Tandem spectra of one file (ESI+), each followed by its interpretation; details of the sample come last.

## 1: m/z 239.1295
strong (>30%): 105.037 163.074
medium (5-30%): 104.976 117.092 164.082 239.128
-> Ion C13H19O4+, likely [M+H]+ of C13H18O4; structure open. Class: Benzene and substituted derivatives. Confidence 0.88. Retention 6.6 min.
Peak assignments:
117.092: C6H13O2+
163.074: C10H11O2+
239.128: precursor
Structure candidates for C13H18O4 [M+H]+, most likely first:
3-(3-hydroxypropoxy)propyl benzoate, O=C(OCCCOCCCO)c1ccccc1 0.17
1-(2-hydroxypropoxy)propan-2-yl benzoate, CC(O)COCC(C)OC(=O)c1ccccc1 0.09
1-(1-hydroxypropan-2-yloxy)propan-2-yl benzoate, CC(CO)OCC(C)OC(=O)c1ccccc1 0.07
2-(2-hydroxypropoxy)propyl benzoate, CC(O)COC(C)COC(=O)c1ccccc1 0.06
something else 0.61

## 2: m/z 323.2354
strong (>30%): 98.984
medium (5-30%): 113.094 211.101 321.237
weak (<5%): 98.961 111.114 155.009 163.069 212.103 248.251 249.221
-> Ion C16H36O4P+, likely [M+H]+ of C16H35O4P; structure open. A better scan would help confirm this. Confidence 0.77. Retention 6.6 min.
Peak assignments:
98.984: H4O4P+
Structure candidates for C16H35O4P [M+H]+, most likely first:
Bis(2-ethylhexyl) phosphate, CCCCC(CC)COP(=O)(O)OCC(CC)CCCC 0.18
something else 0.82

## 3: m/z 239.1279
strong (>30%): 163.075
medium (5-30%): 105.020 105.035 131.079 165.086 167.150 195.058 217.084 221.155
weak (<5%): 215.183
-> Ion C13H19O4+, likely [M+H]+ of C13H18O4; structure open. Class: Benzene and substituted derivatives. A better scan would help confirm this. Confidence 0.91. Retention 6.6 min.
Peak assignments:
105.020: C3H5O4+
105.035: C7H5O+
163.075: C10H11O2+

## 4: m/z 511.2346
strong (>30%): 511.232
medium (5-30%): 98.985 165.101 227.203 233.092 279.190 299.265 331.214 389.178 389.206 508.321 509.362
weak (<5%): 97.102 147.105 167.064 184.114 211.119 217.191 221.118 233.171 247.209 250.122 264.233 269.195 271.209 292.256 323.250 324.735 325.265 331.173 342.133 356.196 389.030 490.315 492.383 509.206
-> Neutral losses: C6H12O6 to 331.173. Small ions: 97.102 C7H13+. Retention 6.6 min.

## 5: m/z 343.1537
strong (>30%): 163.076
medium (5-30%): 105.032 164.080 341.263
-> [M+H]+ of C20H22O5, probably Di(propylene glycol) dibenzoate, CC(COCC(C)OC(=O)c1ccccc1)OC(=O)c1ccccc1. A better scan would help confirm this. Confidence 0.77. Retention 6.6 min.
Peak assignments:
105.032: C7H5O+ benzoyl
163.076: C10H11O2+
Structure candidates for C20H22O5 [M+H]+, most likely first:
Di(propylene glycol) dibenzoate, CC(COCC(C)OC(=O)c1ccccc1)OC(=O)c1ccccc1 0.77
2-(2-benzoyloxypropoxy)propyl benzoate, CC(COC(=O)c1ccccc1)OCC(C)OC(=O)c1ccccc1 0.03
something else 0.20

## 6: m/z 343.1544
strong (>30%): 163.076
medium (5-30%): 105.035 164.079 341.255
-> [M+H]+ of C20H22O5, probably Di(propylene glycol) dibenzoate, CC(COCC(C)OC(=O)c1ccccc1)OC(=O)c1ccccc1. A better scan would help confirm this. Confidence 0.77. Retention 6.7 min.
Peak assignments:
105.035: C7H5O+ benzoyl
163.076: C10H11O2+
Structure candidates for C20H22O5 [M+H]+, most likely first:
Di(propylene glycol) dibenzoate, CC(COCC(C)OC(=O)c1ccccc1)OC(=O)c1ccccc1 0.77
2-(2-benzoyloxypropoxy)propyl benzoate, CC(COC(=O)c1ccccc1)OCC(C)OC(=O)c1ccccc1 0.03
something else 0.20

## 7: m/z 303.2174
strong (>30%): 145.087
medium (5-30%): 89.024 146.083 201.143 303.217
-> Tentatively dibutyl 2-butoxybutanedioate, CCCCOC(=O)CC(OCCCC)C(=O)OCCCC (C16H30O5, [M+H]+). A better scan would help confirm this. Confidence 0.64. Retention 6.7 min.
Peak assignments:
89.024: C3H5O3+
145.087: C7H13O3+
303.217: precursor
Structure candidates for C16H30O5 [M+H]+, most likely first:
dibutyl 2-butoxybutanedioate, CCCCOC(=O)CC(OCCCC)C(=O)OCCCC 0.64
something else 0.36

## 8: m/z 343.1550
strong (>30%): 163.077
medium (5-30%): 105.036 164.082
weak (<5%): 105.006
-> Tentatively Di(propylene glycol) dibenzoate, CC(COCC(C)OC(=O)c1ccccc1)OC(=O)c1ccccc1 (C20H22O5, [M+H]+). A better scan would help confirm this. Confidence 0.57. Retention 6.8 min.
Peak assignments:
163.077: C10H11O2+
Structure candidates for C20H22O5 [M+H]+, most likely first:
Di(propylene glycol) dibenzoate, CC(COCC(C)OC(=O)c1ccccc1)OC(=O)c1ccccc1 0.57
2-(2-benzoyloxypropoxy)propyl benzoate, CC(COC(=O)c1ccccc1)OCC(C)OC(=O)c1ccccc1 0.10
3-(3-benzoyloxypropoxy)propyl benzoate, O=C(OCCCOCCCOC(=O)c1ccccc1)c1ccccc1 0.09
2-(1-benzoyloxypropan-2-yloxy)propyl benzoate, CC(COC(=O)c1ccccc1)OC(C)COC(=O)c1ccccc1 0.08
something else 0.16

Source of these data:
Source given for the study: environmental samples
Acquired on: maXis
Sample metadata: material: soil swab near human cadaver; setting: temperate forest facility; treatment: cadaver decomposition; method: reverse phase C18, positive ESI, maXis II
Data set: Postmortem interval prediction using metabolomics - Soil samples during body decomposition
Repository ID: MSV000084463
